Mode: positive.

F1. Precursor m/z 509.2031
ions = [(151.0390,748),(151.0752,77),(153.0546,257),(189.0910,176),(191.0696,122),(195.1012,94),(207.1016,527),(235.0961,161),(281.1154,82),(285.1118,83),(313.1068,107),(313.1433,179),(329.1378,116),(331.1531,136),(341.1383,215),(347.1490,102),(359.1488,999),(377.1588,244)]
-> Tentative composition C25H33O11+. Confidence 0.69. Elutes at 256 s.
Assigned peaks: 151.0390 C8H7O3+; 151.0752 C9H11O2+; 153.0546 C8H9O3+; 189.0910 C12H13O2+; 195.1012 C11H15O3+; 207.1016 C12H15O3+; 235.0961 C13H15O4+; 285.1118 C17H17O4+; 313.1068 C18H17O5+; 313.1433 C19H21O4+; 329.1378 C19H21O5+; 341.1383 C20H21O5+; 347.1490 C19H23O6+; 359.1488 C20H23O6+; 377.1588 C20H25O7+

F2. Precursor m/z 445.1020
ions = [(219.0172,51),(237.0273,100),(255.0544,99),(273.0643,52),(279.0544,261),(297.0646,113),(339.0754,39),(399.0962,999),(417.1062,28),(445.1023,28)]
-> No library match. Tentative formulas, best first: C18H22ClN2O9+ (100% of fragment height). Mass differences fit CH2O2 to 399.0962. Elutes at 193 s.

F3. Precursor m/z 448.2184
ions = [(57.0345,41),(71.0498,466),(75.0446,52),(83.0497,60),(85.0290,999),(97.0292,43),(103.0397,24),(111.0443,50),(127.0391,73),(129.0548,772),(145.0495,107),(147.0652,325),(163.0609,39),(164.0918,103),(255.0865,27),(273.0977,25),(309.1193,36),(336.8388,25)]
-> Tentatively CC1OC(OC2C(O)C(CO)OC(OCCc3ccccc3)C2O)C(O)C(O)C1O or a related isomer (C20H30O10, [M+NH4]+). Class: Organooxygen compounds. Confidence 0.52. Elutes at 256 s.
Ranked candidates for C20H30O10 [M+NH4]+: 30% 2-Phenylethyl D-rutinoside, CC1OC(OCC2OC(OCCc3ccccc3)C(O)C(O)C2O)C(O)C(O)C1O; 5% CC1OC(OC2C(O)C(CO)OC(OCCc3ccccc3)C2O)C(O)C(O)C1O; 4% CC1OC(OC2C(OCCc3ccccc3)OC(CO)C(O)C2O)C(O)C(O)C1O; 61% not listed
Assigned peaks: 57.0345 C3H5O+; 71.0498 C4H7O+; 75.0446 C3H7O2+; 83.0497 C5H7O+; 85.0290 C4H5O2+; 97.0292 C5H5O2+; 111.0443 C6H7O2+; 127.0391 C6H7O3+; 129.0548 C6H9O3+; 145.0495 C6H9O4+; 147.0652 C6H11O4+; 164.0918 C6H14NO4+

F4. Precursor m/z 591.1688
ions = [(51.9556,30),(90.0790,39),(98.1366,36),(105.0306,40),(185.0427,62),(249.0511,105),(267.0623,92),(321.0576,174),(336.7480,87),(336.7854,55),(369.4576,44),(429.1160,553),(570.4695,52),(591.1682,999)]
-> Tentatively O=C(OCc1ccccc1)c1c(OC2OC(CO)C(O)C(O)C2O)cccc1OC1OC(CO)C(O)C(O)C1O or a related isomer (C26H32O14, [M+Na]+). Confidence 0.51. Elutes at 216 s.
Ranked candidates for C26H32O14 [M+Na]+: 12% O=C(OCc1ccccc1)c1c(OC2OC(CO)C(O)C(O)C2O)cccc1OC1OC(CO)C(O)C(O)C1O; 11% O=C(OCc1ccccc1)c1cccc(OC2OC(CO)C(O)C(O)C2O)c1OC1OC(CO)C(O)C(O)C1O; 77% not listed
Assigned peaks: 105.0306 C5H6NaO+; 185.0427 C6H10NaO5+; 267.0623 C14H12NaO4+; 321.0576 C13H14NaO8+; 429.1160 C20H22NaO9+; 591.1682 precursor

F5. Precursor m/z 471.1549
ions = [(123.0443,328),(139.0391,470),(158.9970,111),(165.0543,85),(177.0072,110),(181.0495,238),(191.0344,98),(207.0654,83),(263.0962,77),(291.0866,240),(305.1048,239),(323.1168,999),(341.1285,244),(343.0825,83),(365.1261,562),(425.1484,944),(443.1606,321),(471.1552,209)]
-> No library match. Tentative formulas, best first: C19H27N4O8S+ (94% of fragment height). Mass differences fit CO to 443.1606. Elutes at 238 s.

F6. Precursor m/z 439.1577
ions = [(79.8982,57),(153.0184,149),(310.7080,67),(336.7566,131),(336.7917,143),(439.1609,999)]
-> Tentative composition C21H27O10+. A better scan would help confirm this. Elutes at 235 s.

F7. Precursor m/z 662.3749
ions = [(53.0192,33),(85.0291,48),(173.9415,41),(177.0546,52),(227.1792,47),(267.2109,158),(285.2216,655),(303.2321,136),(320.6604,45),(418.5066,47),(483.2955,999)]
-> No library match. Tentative formulas, best first: C32H56NO13+ (80% of fragment height). The first would be C32H52O13 as [M+NH4]+. Under C32H56NO13+: assigned ions: 483.2955 C26H43O8+, 303.2321 C20H31O2+, 285.2216 C20H29O+, 267.2109 C20H27+, 227.1792 C17H23+, 177.0546 C10H9O3+, 85.0291 C4H5O2+. Elutes at 248 s.

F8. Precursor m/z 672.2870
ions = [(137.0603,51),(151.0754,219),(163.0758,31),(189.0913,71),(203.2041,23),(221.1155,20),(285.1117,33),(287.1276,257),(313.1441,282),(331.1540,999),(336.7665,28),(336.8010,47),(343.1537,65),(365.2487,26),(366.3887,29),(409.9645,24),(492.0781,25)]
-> Tentatively COc1cc(C2Oc3c(OC)cc(CCCO)cc3C2COC2OC(COC3OCC(O)(CO)C3O)C(O)C(O)C2O)ccc1O or a related isomer (C31H42O15, [M+NH4]+). Class: 2-arylbenzofuran flavonoids. Confidence 0.52. Elutes at 249 s.
Ranked candidates for C31H42O15 [M+NH4]+: 14% COc1cc(C2Oc3c(OC)cc(CCCO)cc3C2COC2OC(COC3OCC(O)(CO)C3O)C(O)C(O)C2O)ccc1O; 4% COc1cc(C2Oc3c(OC)cc(CCCO)cc3C2CO)ccc1OC1OC(COC2OCC(O)(CO)C2O)C(O)C(O)C1O; 82% not listed
Assigned peaks: 137.0603 C8H9O2+; 151.0754 C9H11O2+; 189.0913 C12H13O2+; 287.1276 C17H19O4+; 313.1441 C19H21O4+; 331.1540 C19H23O5+; 343.1537 C20H23O5+

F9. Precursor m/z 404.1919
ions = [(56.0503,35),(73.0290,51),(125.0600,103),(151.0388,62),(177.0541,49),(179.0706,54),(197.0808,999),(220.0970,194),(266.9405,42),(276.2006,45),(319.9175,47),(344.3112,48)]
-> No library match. Tentative formulas, best first: C18H30NO9+ (71% of fragment height). The first would be C18H26O9 as [M+NH4]+. Under C18H30NO9+: peaks explained: 220.0970 C12H14NO3+, 197.0808 C10H13O4+, 179.0706 C10H11O3+, 151.0388 C8H7O3+, 125.0600 C7H9O2+, 73.0290 C3H5O2+. Elutes at 215 s.

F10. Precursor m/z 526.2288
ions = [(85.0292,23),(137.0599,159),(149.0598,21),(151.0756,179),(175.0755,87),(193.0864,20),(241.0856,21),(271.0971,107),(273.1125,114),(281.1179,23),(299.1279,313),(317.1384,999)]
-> Tentatively 4,7'-Epoxy-3'-methoxy-4',5,9,9'-lignanetetrol 9'-glucoside, COc1cc(C2Oc3c(O)cc(CCCO)cc3C2COC2OC(CO)C(O)C(O)C2O)ccc1O or a related isomer (C25H32O11, [M+NH4]+). Class: 2-arylbenzofuran flavonoids. Confidence 0.52. Elutes at 228 s.
Ranked candidates for C25H32O11 [M+NH4]+: 28% 4,7'-Epoxy-3'-methoxy-4',5,9,9'-lignanetetrol 9'-glucoside, COc1cc(C2Oc3c(O)cc(CCCO)cc3C2COC2OC(CO)C(O)C(O)C2O)ccc1O; 4% Massonianoside D, COc1cc(C2Oc3c(O)cc(CCCO)cc3C2CO)ccc1OC1OC(CO)C(O)C(O)C1O; 68% not listed
Assigned peaks: 137.0599 C8H9O2+; 151.0756 C9H11O2+; 175.0755 C11H11O2+; 271.0971 C16H15O4+; 273.1125 C16H17O4+; 299.1279 C18H19O4+; 317.1384 C18H21O5+

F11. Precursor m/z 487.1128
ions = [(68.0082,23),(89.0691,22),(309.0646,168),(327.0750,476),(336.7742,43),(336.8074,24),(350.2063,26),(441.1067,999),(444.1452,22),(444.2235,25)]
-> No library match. Tentative formulas, best first: C18H23N4O10S+ (64% of fragment height); C24H20N2NaO8+ (64% of fragment height). Elutes at 229 s.

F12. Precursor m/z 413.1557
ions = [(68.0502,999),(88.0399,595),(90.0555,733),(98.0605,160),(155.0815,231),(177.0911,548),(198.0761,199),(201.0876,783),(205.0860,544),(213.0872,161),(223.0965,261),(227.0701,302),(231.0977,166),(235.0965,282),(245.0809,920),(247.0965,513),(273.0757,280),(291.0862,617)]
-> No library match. Tentative formulas, best first: C18H25N2O9+ (100% of fragment height). Small ions: 98.0605 C5H8NO+, 90.0555 C3H8NO2+, 88.0399 C3H6NO2+, 68.0502 C4H6N+. Elutes at 245 s.

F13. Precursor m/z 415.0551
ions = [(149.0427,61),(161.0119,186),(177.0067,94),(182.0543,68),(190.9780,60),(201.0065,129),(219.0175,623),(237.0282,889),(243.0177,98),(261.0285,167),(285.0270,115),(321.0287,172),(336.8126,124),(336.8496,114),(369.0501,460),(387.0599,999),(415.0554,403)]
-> Reads as metal adduct ion. Confidence 0.83. Elutes at 165 s.

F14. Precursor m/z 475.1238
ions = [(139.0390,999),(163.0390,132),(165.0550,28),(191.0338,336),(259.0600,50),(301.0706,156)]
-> Tentative composition C23H23O11+. Confidence 0.79. Elutes at 225 s.
Assigned peaks: 139.0390 C7H7O3+; 163.0390 C9H7O3+; 191.0338 C10H7O4+; 259.0600 C14H11O5+; 301.0706 C16H13O6+

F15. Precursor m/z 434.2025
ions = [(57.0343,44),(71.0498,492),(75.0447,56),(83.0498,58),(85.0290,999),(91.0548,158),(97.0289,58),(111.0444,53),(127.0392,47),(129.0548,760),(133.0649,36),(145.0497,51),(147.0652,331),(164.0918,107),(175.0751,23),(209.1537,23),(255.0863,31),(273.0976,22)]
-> Tentatively CC1OC(OC2C(OCc3ccccc3)OC(CO)C(O)C2O)C(O)C(O)C1O or a related isomer (C19H28O10, [M+NH4]+). Class: Organooxygen compounds. Confidence 0.52. Elutes at 234 s.
Ranked candidates for C19H28O10 [M+NH4]+: 15% hydrangeifolin I, CC1OC(OCC2OC(OCc3ccccc3)C(O)C(O)C2O)C(O)C(O)C1O; 12% CC1OC(OC2C(OCc3ccccc3)OC(CO)C(O)C2O)C(O)C(O)C1O; 73% not listed
Assigned peaks: 57.0343 C3H5O+; 71.0498 C4H7O+; 75.0447 C3H7O2+; 83.0498 C5H7O+; 85.0290 C4H5O2+; 91.0548 C7H7+; 97.0289 C5H5O2+; 111.0444 C6H7O2+; 127.0392 C6H7O3+; 129.0548 C6H9O3+; 145.0497 C6H9O4+; 147.0652 C6H11O4+; 164.0918 C6H14NO4+

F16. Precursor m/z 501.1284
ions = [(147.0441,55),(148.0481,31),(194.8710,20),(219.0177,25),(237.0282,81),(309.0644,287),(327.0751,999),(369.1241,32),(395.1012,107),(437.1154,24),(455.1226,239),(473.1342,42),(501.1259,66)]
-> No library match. Tentative formulas, best first: C19H25N4O10S+ (93% of fragment height). Mass differences fit CH2O2 to 455.1226. Elutes at 234 s.

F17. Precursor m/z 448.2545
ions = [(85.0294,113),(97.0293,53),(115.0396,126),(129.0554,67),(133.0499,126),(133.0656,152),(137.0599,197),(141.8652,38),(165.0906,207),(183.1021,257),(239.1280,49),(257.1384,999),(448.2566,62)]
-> Ion C21H38NO9+, likely [M+NH4]+ of C21H34O9; structure open. A better scan would help confirm this. Confidence 0.80. Elutes at 249 s.
Assigned peaks: 85.0294 C4H5O2+; 97.0293 C5H5O2+; 115.0396 C5H7O3+; 129.0554 C6H9O3+; 133.0499 C5H9O4+; 133.0656 C9H9O+; 137.0599 C8H9O2+; 165.0906 C10H13O2+; 183.1021 C10H15O3+; 239.1280 C13H19O4+; 257.1384 C13H21O5+; 448.2566 precursor

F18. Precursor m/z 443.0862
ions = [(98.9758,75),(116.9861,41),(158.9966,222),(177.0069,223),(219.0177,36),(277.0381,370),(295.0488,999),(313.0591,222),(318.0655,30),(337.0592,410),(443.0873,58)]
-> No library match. Tentative formulas, best first: C16H19N4O9S+ (96% of fragment height). Elutes at 214 s.

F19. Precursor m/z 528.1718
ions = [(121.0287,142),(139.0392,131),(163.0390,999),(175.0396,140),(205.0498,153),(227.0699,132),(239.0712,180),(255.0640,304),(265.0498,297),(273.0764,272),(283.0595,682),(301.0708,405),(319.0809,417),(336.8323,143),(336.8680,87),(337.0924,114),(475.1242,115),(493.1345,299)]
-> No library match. Tentative formulas, best first: C23H30NO13+ (84% of fragment height). The first would be C23H26O13 as [M+NH4]+. Under C23H30NO13+: main product ions: 493.1345 C23H25O12+, 475.1242 C23H23O11+, 337.0924 C16H17O8+, 319.0809 C16H15O7+, 301.0708 C16H13O6+, 283.0595 C16H11O5+, 273.0764 C15H13O5+, 265.0498 C16H9O4+, 239.0712 C15H11O3+, 227.0699 C14H11O3+, 205.0498 C11H9O4+, 175.0396 C10H7O3+, 163.0390 C9H7O3+, 139.0392 C7H7O3+, 121.0287 C7H5O2+. Mass differences fit H2O + NH3 to 493.1345. Elutes at 138 s.

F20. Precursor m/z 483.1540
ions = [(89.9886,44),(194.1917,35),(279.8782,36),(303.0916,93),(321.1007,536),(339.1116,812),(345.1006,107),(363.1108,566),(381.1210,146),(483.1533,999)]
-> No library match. No formula scored well. Mass differences fit C6H10O5 to 321.1007, C6H12O6 to 303.0916. Elutes at 202 s.

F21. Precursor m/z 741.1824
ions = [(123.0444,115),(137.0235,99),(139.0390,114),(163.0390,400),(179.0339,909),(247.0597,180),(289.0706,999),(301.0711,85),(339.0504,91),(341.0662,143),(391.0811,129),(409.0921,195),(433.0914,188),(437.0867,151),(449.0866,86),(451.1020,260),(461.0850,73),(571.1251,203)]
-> [M+H]+ of C39H32O15, probably cinchonain IIa, O=C1CC(c2ccc(O)c(O)c2)c2c(cc(O)c3c2OC(c2ccc(O)c(O)c2)C(O)C3c2c(O)cc(O)c3c2OC(c2ccc(O)c(O)c2)C(O)C3)O1. Class: Flavonoids. Confidence 0.75. Elutes at 251 s.
Ranked candidates for C39H32O15 [M+H]+: 75% cinchonain IIa, O=C1CC(c2ccc(O)c(O)c2)c2c(cc(O)c3c2OC(c2ccc(O)c(O)c2)C(O)C3c2c(O)cc(O)c3c2OC(c2ccc(O)c(O)c2)C(O)C3)O1; 25% not listed
Assigned peaks: 123.0444 C7H7O2+; 137.0235 C7H5O3+; 139.0390 C7H7O3+; 163.0390 C9H7O3+; 179.0339 C9H7O4+; 247.0597 C13H11O5+; 289.0706 C15H13O6+ (*c1c(O)cc(O)c2c1OC(c1ccc(O)c(O)c1)C(O)C2); 301.0711 C16H13O6+; 339.0504 C18H11O7+; 341.0662 C18H13O7+; 391.0811 C22H15O7+; 409.0921 C22H17O8+; 433.0914 C24H17O8+; 437.0867 C23H17O9+; 449.0866 C24H17O9+; 451.1020 C24H19O9+; 571.1251 C31H23O11+

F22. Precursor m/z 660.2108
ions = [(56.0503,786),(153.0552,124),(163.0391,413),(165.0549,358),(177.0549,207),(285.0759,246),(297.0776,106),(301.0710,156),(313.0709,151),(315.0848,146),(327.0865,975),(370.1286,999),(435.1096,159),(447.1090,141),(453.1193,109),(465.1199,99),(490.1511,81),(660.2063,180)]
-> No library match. Tentative formulas, best first: C32H38NO12S+ (100% of fragment height). Small ions: 153.0552 C8H9O3+, 56.0503 C3H6N+. Elutes at 117 s.

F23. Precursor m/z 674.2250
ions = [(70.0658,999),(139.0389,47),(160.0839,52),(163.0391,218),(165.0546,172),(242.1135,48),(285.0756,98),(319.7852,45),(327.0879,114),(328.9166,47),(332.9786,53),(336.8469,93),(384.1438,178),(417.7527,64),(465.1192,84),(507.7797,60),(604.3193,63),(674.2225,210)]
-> Tentative composition C29H40NO17+. A better scan would help confirm this. Confidence 0.81. Elutes at 117 s.
Assigned peaks: 139.0389 C7H7O3+; 163.0391 C9H7O3+; 165.0546 C9H9O3+; 285.0756 C16H13O5+; 327.0879 C18H15O6+; 384.1438 C21H22NO6+

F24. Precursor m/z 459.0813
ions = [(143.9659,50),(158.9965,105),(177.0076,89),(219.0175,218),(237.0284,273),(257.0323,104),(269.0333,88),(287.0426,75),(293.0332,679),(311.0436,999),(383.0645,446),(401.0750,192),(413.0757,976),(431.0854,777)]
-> Reads as metal adduct ion. Confidence 0.64. Elutes at 180 s.

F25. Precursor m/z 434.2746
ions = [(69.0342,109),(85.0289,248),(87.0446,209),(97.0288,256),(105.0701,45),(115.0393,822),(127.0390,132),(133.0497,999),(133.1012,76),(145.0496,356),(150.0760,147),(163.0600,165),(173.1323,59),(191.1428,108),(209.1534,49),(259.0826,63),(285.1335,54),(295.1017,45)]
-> Tentative composition C21H40NO8+. A better scan would help confirm this. Confidence 0.88. Elutes at 254 s.
Assigned peaks: 69.0342 C4H5O+; 85.0289 C4H5O2+; 87.0446 C4H7O2+; 97.0288 C5H5O2+; 105.0701 C8H9+; 115.0393 C5H7O3+; 127.0390 C6H7O3+; 133.0497 C5H9O4+; 133.1012 C10H13+; 145.0496 C6H9O4+; 150.0760 C5H12NO4+; 163.0600 C6H11O5+; 173.1323 C13H17+; 191.1428 C13H19O+; 209.1534 C13H21O2+

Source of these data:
Sample origin: Wollemia nobilis
MS platform: Orbitrap Fusion
Setting: botanical garden, adult live plants
Material: leaf
Dataset: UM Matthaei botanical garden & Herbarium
